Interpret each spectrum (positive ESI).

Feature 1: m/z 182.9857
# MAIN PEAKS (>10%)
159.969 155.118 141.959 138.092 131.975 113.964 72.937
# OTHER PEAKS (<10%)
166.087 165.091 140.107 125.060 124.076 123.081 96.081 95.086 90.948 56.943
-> Likely inorganic or metal-containing ion. RT 73 s.

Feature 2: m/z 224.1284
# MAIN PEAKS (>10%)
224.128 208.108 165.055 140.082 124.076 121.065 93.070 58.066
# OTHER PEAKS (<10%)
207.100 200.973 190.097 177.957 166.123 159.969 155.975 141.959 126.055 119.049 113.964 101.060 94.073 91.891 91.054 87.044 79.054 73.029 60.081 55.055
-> Mass differences fit C3H9N to 165.055. Main product ions: 165.055 C9H9O3+, 93.070 C7H9+. Ion formula probably C12H18NO3+. RT 75 s.

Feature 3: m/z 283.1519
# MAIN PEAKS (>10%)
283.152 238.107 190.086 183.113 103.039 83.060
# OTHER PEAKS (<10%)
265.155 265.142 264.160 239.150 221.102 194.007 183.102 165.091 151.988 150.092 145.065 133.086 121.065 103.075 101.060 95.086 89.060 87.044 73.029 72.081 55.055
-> Mass differences fit H2O to 265.142. Ion formula probably C13H24NaO5+. This spectrum alone may not be enough to confirm it. RT 82 s.

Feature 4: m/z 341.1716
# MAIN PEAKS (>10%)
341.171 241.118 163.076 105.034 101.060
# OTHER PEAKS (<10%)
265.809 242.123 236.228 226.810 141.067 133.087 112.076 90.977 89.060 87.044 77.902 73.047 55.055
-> Fragments with one fitting formula: 141.067 C6H9N2O2+, 101.060 C5H9O2+, 55.055 C4H7+. Candidate ion formulas, none certain: C16H25N2O6+ 0.19. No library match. RT 72 s.

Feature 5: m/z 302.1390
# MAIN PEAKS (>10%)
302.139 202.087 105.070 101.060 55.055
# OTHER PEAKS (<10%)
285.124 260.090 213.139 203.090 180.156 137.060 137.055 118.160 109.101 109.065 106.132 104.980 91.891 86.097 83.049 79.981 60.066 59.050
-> Fragments: 202.087 C12H12NO2+, 105.070 C8H9+, 101.060 C5H9O2+, 86.097 C5H12N+, 83.049 C5H7O+, 55.055 C4H7+. Ion formula probably C17H20NO4+. RT 81 s.

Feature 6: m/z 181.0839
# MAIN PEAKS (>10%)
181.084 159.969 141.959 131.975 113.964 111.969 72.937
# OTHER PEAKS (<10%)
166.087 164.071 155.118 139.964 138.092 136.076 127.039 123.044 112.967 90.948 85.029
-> Likely inorganic or metal-containing ion. RT 74 s.

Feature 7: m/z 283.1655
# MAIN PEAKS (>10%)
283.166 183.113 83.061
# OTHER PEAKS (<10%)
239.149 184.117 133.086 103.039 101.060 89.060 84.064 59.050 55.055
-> Main product ions: 183.113 C9H15N2O2+, 83.061 C4H7N2+. Ion formula probably C14H23N2O4+. RT 71 s.
Structure candidates for C14H23N2O4 [M]+, most likely first: Cc1n(CCCCC(=O)O)cc[n+]1CCCCC(=O)O (in silico): 0.16; something else: 0.84

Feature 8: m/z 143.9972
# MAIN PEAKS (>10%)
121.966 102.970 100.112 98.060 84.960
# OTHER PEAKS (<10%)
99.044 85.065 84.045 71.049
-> No confident formula. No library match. RT 77 s.

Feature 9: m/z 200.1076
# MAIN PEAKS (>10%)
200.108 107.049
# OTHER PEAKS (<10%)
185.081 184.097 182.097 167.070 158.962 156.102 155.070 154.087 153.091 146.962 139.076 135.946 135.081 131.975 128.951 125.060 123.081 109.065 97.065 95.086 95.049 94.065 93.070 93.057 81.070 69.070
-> Peaks explained: 107.049 C7H7O+, 94.065 C6H8N+. Likely formula C13H13NO ([M+H]+, ion C13H14NO+). RT 73 s.
Structure candidates for C13H13NO [M+H]+, most likely first: 4-(2-pyridin-2-ylethyl)phenol, Oc1ccc(CCc2ccccn2)cc1: 0.11; something else: 0.89

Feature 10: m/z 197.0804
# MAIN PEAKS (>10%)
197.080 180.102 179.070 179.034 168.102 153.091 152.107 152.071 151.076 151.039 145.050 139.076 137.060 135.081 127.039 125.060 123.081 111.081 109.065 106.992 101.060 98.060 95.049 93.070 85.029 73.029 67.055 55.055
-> Mass differences fit H2O to 179.070, C2H6O to 151.039, C2H4O2 to 137.060, C2H2O3 to 123.081. Fragments with one fitting formula: 145.050 C6H9O4+, 127.039 C6H7O3+, 85.029 C4H5O2+, 73.029 C3H5O2+, 55.055 C4H7+. No confident formula. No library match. RT 79 s.

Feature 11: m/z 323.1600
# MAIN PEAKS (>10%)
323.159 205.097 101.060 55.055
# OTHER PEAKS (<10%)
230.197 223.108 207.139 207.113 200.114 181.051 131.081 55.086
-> Likely formula C16H22N2O5 ([M+H]+, ion C16H23N2O5+). A better scan would help confirm this. RT 83 s.

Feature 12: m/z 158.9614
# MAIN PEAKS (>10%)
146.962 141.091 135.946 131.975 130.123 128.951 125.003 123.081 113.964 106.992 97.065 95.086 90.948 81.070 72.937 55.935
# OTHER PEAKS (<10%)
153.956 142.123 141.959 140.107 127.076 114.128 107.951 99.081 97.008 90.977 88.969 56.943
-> Likely inorganic or metal-containing ion. RT 81 s.

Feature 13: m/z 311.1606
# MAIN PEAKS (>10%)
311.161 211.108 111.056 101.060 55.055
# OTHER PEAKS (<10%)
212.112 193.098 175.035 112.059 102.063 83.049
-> Ion formula C15H23N2O5+; adduct and structure open. Likely class: Carboxylic acids and derivatives. A better scan would help confirm this. RT 71 s.

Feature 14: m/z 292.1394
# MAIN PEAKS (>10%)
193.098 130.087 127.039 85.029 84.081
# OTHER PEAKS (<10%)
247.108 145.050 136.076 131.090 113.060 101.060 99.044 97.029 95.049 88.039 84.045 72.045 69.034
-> Mass differences fit C6H10O5 to 130.087. Peaks explained: 130.087 C6H12NO2+, 127.039 C6H7O3+, 97.029 C5H5O2+, 88.039 C3H6NO2+, 85.029 C4H5O2+, 84.081 C5H10N+. Likely formula C12H21NO7 ([M+H]+, ion C12H22NO7+). RT 82 s.

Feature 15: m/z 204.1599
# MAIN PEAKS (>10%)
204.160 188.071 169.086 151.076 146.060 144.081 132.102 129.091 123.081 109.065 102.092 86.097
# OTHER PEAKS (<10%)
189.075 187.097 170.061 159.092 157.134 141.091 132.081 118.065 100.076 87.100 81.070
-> Ion formula probably C10H22NO3+. This spectrum alone may not be enough to confirm it. Much of the strong signal is not assigned to this ion. RT 72 s.

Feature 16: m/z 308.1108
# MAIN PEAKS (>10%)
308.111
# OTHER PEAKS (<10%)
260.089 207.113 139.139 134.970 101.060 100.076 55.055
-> Peaks explained: 260.089 C12H15NNaO4+, 101.060 C5H9O2+. Ion formula probably C13H19NNaO6+. RT 77 s.

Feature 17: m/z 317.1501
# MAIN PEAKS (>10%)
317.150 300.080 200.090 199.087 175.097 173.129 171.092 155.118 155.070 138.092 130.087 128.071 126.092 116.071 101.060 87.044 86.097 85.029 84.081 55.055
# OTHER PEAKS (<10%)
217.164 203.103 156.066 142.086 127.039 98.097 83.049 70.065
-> Mass differences fit C6H10O4 to 171.092. Peaks explained: 199.087 C12H11N2O+, 155.118 C8H15N2O+, 87.044 C4H7O2+, 84.081 C5H10N+. Ion formula probably C17H21N2O4+. RT 79 s.

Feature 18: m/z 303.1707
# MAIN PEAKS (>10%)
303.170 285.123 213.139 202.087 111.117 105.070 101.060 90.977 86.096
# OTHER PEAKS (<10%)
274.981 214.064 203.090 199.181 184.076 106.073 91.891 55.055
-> Fragments with one fitting formula: 111.117 C8H15+, 105.070 C8H9+, 101.060 C5H9O2+, 86.096 C5H12N+, 55.055 C4H7+. Candidate ion formulas, none certain: C17H23N2O3+ 0.56. Top candidate: [M+H]+ of C17H22N2O3. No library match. RT 79 s.

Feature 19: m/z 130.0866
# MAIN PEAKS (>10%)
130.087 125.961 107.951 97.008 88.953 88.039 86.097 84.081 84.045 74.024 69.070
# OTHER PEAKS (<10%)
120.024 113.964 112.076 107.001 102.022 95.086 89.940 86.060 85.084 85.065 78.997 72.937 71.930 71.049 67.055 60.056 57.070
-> Mass differences fit C3H6 to 88.039, CO2 to 86.097, CH2O2 to 84.081, C2H6O to 84.045. Fragments: 88.039 C3H6NO2+, 86.097 C5H12N+, 84.081 C5H10N+, 84.045 C4H6NO+, 74.024 C2H4NO2+, 69.070 C5H9+. Likely formula C6H11NO2 ([M+H]+, ion C6H12NO2+). RT 80 s.

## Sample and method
Sample origin: Homo sapiens
Acquired on: Q Exactive
Study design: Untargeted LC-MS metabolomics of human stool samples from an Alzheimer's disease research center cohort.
This injection: material: stool
Dataset: U19 Stanford ADRC Samples
Tags: metabolomics, stool samples
